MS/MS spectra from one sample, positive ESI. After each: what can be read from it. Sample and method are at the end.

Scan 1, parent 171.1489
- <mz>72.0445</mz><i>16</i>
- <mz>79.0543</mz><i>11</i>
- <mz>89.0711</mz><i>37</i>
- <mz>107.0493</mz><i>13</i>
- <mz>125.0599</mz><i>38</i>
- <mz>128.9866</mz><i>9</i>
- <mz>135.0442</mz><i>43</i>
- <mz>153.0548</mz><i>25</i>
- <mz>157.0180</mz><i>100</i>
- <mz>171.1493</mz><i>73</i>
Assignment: Ion formula probably C9H19N2O+. Much of the strong signal is not assigned to this ion. It comes off at 10.3 min.

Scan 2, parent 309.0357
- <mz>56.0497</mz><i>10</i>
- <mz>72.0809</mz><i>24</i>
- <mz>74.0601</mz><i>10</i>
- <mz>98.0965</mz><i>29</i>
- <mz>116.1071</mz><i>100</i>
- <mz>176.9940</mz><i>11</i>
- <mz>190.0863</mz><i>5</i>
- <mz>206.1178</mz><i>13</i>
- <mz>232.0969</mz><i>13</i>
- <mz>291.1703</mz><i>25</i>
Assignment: Ion formula probably C10H11ClN4NaO4+. This ion alone may not settle the call. Much of the strong signal is not assigned to this ion. It comes off at 10.3 min.

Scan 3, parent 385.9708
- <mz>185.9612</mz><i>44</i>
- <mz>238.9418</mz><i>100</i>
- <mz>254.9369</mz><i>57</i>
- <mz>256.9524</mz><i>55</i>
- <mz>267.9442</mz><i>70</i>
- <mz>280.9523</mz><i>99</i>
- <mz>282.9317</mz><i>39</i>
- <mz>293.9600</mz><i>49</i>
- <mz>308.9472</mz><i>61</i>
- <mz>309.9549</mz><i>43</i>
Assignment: Reads as inorganic or metal-containing ion. It comes off at 10.4 min.

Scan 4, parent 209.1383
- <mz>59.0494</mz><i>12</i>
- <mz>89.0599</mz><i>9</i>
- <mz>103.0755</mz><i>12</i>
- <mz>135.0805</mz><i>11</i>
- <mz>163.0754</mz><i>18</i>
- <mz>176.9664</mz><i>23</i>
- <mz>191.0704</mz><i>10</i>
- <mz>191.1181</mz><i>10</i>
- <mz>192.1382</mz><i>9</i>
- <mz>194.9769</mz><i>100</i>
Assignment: The ion is C9H21O5+. It comes off at 10.4 min.

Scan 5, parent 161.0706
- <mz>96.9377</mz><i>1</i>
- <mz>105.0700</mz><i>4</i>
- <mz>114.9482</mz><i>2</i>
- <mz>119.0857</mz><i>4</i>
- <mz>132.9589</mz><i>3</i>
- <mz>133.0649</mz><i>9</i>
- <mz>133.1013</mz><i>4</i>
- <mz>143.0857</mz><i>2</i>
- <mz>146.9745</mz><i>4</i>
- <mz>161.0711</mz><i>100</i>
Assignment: Ion formula probably C9H9N2O+. It comes off at 10.4 min.

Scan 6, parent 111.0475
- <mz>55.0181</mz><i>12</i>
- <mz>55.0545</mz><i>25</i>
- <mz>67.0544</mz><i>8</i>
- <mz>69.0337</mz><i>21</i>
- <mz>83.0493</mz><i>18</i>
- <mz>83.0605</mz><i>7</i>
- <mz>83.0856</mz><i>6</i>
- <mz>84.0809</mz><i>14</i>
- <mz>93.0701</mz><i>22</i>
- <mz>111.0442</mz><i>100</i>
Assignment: Unknown. It comes off at 10.4 min.

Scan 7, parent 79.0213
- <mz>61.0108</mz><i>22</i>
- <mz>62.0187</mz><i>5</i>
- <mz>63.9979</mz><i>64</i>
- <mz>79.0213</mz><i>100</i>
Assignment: Dimethyl sulfoxide, C[S+](C)[O-]; C2H6OS, [M+H]+. No standard was run. It comes off at 10.4 min.
Peak formulas, by exact mass: 61.0108 C2H5S+; 79.0213 C2H7OS+ (precursor)
Structure candidates for C2H6OS [M+H]+, most likely first: Dimethyl sulfoxide, C[S+](C)[O-] (0.90); other (0.10)

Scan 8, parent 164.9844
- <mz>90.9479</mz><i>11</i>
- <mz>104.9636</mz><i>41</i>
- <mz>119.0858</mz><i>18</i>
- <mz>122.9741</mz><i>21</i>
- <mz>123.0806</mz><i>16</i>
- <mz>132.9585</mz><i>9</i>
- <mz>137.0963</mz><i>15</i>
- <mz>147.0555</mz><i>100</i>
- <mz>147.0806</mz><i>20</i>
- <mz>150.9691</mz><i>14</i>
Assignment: Probably not a sample metabolite as such: iron adduct ion, FeC3H9O4+. It comes off at 10.4 min.

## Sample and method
Instrument: Q Exactive HF
Setting: river, Luxembourg monitoring
Method: LC-HRMS Q Exactive HF, positive mode
Material: river surface water
Extract: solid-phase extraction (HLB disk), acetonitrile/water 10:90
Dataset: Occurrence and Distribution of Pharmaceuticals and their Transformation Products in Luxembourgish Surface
